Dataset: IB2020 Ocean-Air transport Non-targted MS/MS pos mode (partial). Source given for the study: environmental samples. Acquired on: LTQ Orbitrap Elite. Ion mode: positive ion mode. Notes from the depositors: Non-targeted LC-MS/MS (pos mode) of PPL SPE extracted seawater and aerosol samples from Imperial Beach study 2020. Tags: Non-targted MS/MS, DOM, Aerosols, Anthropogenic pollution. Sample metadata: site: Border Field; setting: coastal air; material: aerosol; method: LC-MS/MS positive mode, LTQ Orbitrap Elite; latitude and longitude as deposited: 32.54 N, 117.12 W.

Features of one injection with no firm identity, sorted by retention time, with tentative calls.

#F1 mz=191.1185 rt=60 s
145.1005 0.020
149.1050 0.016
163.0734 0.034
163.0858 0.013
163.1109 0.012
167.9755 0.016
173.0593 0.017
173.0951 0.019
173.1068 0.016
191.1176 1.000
Mass differences fit H2O to 173.1068. By mass alone: 173.1068 C11H13N2+, 163.1109 C11H15O+, 163.0858 C9H11N2O+, 145.1005 C11H13+.

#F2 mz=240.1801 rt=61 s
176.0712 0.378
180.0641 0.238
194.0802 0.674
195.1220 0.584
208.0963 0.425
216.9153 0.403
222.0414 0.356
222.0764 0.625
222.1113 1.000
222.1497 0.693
The ion is C10H26NO5+. This scan alone may not settle the call.

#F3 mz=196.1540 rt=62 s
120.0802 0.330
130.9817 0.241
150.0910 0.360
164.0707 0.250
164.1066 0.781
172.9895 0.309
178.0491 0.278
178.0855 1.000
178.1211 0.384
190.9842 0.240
No annotation.

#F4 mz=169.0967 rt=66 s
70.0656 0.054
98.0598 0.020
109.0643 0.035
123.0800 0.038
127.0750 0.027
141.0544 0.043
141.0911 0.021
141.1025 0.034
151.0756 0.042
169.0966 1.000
Likely formula C8H12N2O2 ([M+H]+, ion C8H13N2O2+).
Peak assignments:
- 70.0656 C4H8N+ (loss of C4H5NO2)
- 98.0598 C5H8NO+ (loss of C3H5NO)
- 109.0643 C7H9O+ (loss of CH4N2O)
- 127.0750 C7H11O2+ (loss of CH2N2)
- 141.1025 C7H13N2O+ (loss of CO)
- 169.0966 C8H13N2O2+ (precursor)
Structure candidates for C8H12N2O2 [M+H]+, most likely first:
- 49% Cyclo(-Ala-Pro), CC1N=C(O)C2CCCN2C1=O
- 3% COC1=NCC(=O)N2CCCC12
- 48% not listed

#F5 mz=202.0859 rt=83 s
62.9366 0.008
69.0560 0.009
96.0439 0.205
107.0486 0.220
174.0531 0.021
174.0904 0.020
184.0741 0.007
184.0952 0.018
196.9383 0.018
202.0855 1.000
Tentative composition C12H12NO2+.
Peak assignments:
- 96.0439 C5H6NO+ (loss of C7H6O)
- 107.0486 C7H7O+ (loss of C5H5NO)
- 174.0904 C11H12NO+ (loss of CO)
- 202.0855 C12H12NO2+ (precursor)
Structure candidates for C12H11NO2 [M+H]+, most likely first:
- 9% 1-[(4-hydroxyphenyl)methyl]pyrrole-2-carbaldehyde, O=Cc1cccn1Cc1ccc(O)cc1
- 9% 4-(pyridin-3-yloxymethyl)phenol, Oc1ccc(COc2cccnc2)cc1
- 3% 1-[(4-hydroxyphenyl)methyl]pyridin-4-one, O=c1ccn(Cc2ccc(O)cc2)cc1
- 79% not listed

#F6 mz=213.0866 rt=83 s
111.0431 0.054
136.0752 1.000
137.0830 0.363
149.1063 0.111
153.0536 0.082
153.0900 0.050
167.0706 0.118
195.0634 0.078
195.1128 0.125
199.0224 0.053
Formula candidates: C9H13N2O4+ (score 0.84, explains 45%). Top candidate: [M+H]+ of C9H12N2O4. Assuming C9H13N2O4+: fragments: 153.0536 C8H9O3+, 136.0752 C8H10NO+, 111.0431 C6H7O2+.

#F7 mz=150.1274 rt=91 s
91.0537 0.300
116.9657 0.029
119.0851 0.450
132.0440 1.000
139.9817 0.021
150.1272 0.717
The ion is C10H16N+.

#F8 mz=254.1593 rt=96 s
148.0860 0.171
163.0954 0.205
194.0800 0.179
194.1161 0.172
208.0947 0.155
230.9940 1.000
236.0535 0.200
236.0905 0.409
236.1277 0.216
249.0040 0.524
The ion is C10H24NO6+. This scan alone may not settle the call.

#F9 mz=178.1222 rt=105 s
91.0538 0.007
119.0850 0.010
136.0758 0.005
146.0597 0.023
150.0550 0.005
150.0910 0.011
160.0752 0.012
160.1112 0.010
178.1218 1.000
The ion is C11H16NO+.
Peak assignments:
- 91.0538 C7H7+ (loss of C4H9NO)
- 119.0850 C9H11+ (loss of C2H5NO)
- 136.0758 C8H10NO+ (loss of C3H6)
- 150.0910 C9H12NO+ (loss of C2H4)
- 160.1112 C11H14N+ (loss of H2O)
- 178.1218 C11H16NO+ (precursor)

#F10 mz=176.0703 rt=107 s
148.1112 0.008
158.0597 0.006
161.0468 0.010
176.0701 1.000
Likely formula C10H9NO2 ([M+H]+, ion C10H10NO2+).
Peak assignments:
- 158.0597 C10H8NO+ (loss of H2O)
- 161.0468 C9H7NO2+•
- 176.0701 C10H10NO2+ (precursor)

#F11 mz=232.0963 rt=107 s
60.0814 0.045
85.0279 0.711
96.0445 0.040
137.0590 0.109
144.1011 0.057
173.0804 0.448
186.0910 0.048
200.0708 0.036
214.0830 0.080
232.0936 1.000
By mass alone: 96.0445 C5H6NO+, 85.0279 C4H5O2+. Commonly read as 85.0279 (the acylcarnitine marker), though other structures fit.

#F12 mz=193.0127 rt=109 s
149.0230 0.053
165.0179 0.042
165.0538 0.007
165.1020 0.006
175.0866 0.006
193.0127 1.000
Likely formula C9H4O5 ([M+H]+, ion C9H5O5+).
Peak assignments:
- 149.0230 C8H5O3+ (loss of CO2)
- 165.0179 C8H5O4+ (loss of CO)
- 193.0127 C9H5O5+ (precursor)
Structure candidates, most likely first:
- 41% Trimellitic anhydride, O=C(O)c1ccc2c(c1)C(=O)OC2=O as [M+H]+
- 5% 3H-furo[3,4-f][1,2]benzodioxole-5,7-dione, O=C1OC(=O)c2cc3c(cc21)COO3 as [M+H]+
- 5% Trimesic acid, O=C(O)c1cc(C(=O)O)cc(C(=O)O)c1 as [M+H-H2O]+
- 4% 1,2,4-Benzenetricarboxylic acid, O=C(O)c1ccc(C(=O)O)c(C(=O)O)c1 as [M+H-H2O]+
- 45% not listed

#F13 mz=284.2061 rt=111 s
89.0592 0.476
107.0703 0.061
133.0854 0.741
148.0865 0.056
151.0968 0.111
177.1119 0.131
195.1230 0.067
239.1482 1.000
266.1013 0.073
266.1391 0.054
[M+NH4]+ of C12H26O6; best candidate, uncertain: 3,6,9,12,15-Pentaoxaheptadecan-1-ol, CCOCCOCCOCCOCCOCCO. Class: Organooxygen compounds.
Peak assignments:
- 89.0592 C4H9O2+ (loss of C8H21NO4)
- 107.0703 C4H11O3+ (loss of C8H19NO3)
- 133.0854 C6H13O3+ (loss of C6H17NO3)
- 151.0968 C6H15O4+ (loss of C6H15NO2)
- 195.1230 C8H19O5+ (loss of C4H11NO)
- 239.1482 C10H23O6+ (loss of C2H7N)
Structure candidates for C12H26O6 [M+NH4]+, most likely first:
- 52% 3,6,9,12,15-Pentaoxaheptadecan-1-ol, CCOCCOCCOCCOCCOCCO
- 48% not listed

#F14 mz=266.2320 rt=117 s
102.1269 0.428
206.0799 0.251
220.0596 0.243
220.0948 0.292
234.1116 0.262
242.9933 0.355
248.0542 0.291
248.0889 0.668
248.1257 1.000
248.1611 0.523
Tentative composition C13H32NO4+. This spectrum alone may not be enough to confirm it.

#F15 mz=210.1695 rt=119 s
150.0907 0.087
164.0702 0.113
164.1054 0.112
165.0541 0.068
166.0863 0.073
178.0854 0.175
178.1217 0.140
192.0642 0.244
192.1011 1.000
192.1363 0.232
Tentative composition C9H24NO4+. This ion alone may not settle the call.

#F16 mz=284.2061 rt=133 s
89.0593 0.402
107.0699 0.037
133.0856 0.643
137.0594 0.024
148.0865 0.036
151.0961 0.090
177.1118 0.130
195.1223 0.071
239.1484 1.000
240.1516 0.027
[M+NH4]+ of C12H26O6; best candidate, uncertain: 3,6,9,12,15-Pentaoxaheptadecan-1-ol, CCOCCOCCOCCOCCOCCO.
Peak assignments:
- 89.0593 C4H9O2+ (loss of C8H21NO4)
- 133.0856 C6H13O3+ (loss of C6H17NO3)
- 151.0961 C6H15O4+ (loss of C6H15NO2)
- 195.1223 C8H19O5+ (loss of C4H11NO)
- 239.1484 C10H23O6+ (loss of C2H7N)
Structure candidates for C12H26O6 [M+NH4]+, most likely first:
- 55% 3,6,9,12,15-Pentaoxaheptadecan-1-ol, CCOCCOCCOCCOCCOCCO
- 45% not listed

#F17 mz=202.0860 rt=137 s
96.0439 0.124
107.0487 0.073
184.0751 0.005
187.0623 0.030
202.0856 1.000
Tentative composition C12H12NO2+.
Peak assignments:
- 96.0439 C5H6NO+ (loss of C7H6O)
- 107.0487 C7H7O+ (loss of C5H5NO)
- 184.0751 C12H10NO+ (loss of H2O)
- 187.0623 C11H9NO2+•
- 202.0856 C12H12NO2+ (precursor)
Structure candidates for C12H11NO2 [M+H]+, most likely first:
- 6% 1-[(4-hydroxyphenyl)methyl]pyrrole-2-carbaldehyde, O=Cc1cccn1Cc1ccc(O)cc1
- 6% 4-(pyridin-3-yloxymethyl)phenol, Oc1ccc(COc2cccnc2)cc1
- 3% 1-[(4-hydroxyphenyl)methyl]pyridin-4-one, O=c1ccn(Cc2ccc(O)cc2)cc1
- 85% not listed

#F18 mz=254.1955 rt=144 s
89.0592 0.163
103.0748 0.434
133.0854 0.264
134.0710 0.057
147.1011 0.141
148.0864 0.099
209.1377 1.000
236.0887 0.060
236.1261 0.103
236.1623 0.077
Likely formula C11H24O5 ([M+NH4]+, ion C11H28NO5+).
Peak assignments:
- 89.0592 C4H9O2+ (loss of C7H19NO3)
- 103.0748 C5H11O2+ (loss of C6H17NO3)
- 133.0854 C6H13O3+ (loss of C5H15NO2)
- 209.1377 C9H21O5+ (loss of C2H7N)
Structure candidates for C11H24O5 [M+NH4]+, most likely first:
- 15% 1-[2-[2-(2-ethoxyethoxy)ethoxy]ethoxy]-2-methoxyethane, CCOCCOCCOCCOCCOC
- 85% not listed

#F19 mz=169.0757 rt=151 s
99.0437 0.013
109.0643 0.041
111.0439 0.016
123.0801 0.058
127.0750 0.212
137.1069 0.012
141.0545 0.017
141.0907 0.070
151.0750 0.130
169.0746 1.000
No annotation.

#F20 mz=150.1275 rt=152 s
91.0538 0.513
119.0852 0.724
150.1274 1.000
The ion is C10H16N+. Class: Benzene and substituted derivatives.
Peak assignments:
- 91.0538 C7H7+ (loss of C3H9N)
- 119.0852 C9H11+ (loss of CH5N)
- 150.1274 C10H16N+ (precursor)

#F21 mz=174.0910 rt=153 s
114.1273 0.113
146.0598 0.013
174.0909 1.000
The ion is C11H12NO+. This scan alone may not settle the call.

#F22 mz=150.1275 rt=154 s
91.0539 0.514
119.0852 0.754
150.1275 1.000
The ion is C10H16N+.
Peak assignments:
- 91.0539 C7H7+ (loss of C3H9N)
- 119.0852 C9H11+ (loss of CH5N)
- 150.1275 C10H16N+ (precursor)

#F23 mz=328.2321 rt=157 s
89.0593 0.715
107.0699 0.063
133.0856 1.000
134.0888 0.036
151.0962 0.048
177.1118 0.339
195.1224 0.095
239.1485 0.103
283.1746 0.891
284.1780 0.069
Likely formula C14H30O7 ([M+NH4]+, ion C14H34NO7+).
Peak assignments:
- 89.0593 C4H9O2+
- 107.0699 C4H11O3+
- 133.0856 C6H13O3+ (loss of C8H21NO4)
- 151.0962 C6H15O4+ (loss of C8H19NO3)
- 177.1118 C8H17O4+ (loss of C6H17NO3)
- 195.1224 C8H19O5+ (loss of C6H15NO2)
- 239.1485 C10H23O6+ (loss of C4H11NO)
- 283.1746 C12H27O7+ (loss of C2H7N)
Structure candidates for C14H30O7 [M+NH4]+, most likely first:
- 61% CCOCCOCCOCCOCCOCCOCCO
- 39% not listed

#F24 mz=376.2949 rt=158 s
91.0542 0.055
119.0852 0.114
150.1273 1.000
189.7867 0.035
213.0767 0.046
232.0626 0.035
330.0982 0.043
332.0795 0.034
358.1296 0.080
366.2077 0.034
Likely formula C22H37N3O2 ([M+H]+, ion C22H38N3O2+). This scan alone may not settle the call.
Peak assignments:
- 91.0542 C7H7+
- 119.0852 C9H11+
- 150.1273 C10H16N+

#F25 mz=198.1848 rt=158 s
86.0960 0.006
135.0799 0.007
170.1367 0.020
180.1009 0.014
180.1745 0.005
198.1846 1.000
Tentative composition C12H24NO+. This scan alone may not settle the call.

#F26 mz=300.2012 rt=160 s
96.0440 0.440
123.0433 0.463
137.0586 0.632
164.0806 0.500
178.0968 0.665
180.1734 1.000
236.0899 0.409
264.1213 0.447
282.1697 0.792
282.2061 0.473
The ion is C12H30NO7+. This scan alone may not settle the call.

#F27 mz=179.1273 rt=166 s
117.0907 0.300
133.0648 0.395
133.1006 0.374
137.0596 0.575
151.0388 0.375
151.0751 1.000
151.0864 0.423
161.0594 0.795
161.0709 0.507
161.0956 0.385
The ion is C8H19O4+.

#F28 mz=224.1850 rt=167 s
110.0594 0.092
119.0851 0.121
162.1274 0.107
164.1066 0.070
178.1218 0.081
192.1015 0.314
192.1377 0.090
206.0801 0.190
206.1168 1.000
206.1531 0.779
Unknown.

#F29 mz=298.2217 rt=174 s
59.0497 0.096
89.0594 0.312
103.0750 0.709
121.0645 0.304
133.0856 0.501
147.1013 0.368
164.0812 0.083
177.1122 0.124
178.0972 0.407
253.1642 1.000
Likely formula C13H28O6 ([M+NH4]+, ion C13H32NO6+).
Peak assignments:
- 59.0497 C3H7O+
- 89.0594 C4H9O2+
- 103.0750 C5H11O2+ (loss of C8H21NO4)
- 121.0645 C8H9O+ (loss of C5H23NO5)
- 133.0856 C6H13O3+ (loss of C7H19NO3)
- 147.1013 C7H15O3+ (loss of C6H17NO3)
- 253.1642 C11H25O6+ (loss of C2H7N)

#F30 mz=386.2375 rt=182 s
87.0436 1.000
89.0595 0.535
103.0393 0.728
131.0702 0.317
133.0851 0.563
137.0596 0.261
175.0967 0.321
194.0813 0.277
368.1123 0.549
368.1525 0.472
Tentative composition C16H36NO9+.
Peak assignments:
- 87.0436 C4H7O2+
- 89.0595 C4H9O2+
- 103.0393 C4H7O3+
- 131.0702 C6H11O3+
- 133.0851 C6H13O3+
- 137.0596 C8H9O2+
- 175.0967 C8H15O4+
- 194.0813 C10H12NO3+ (loss of C6H24O6)
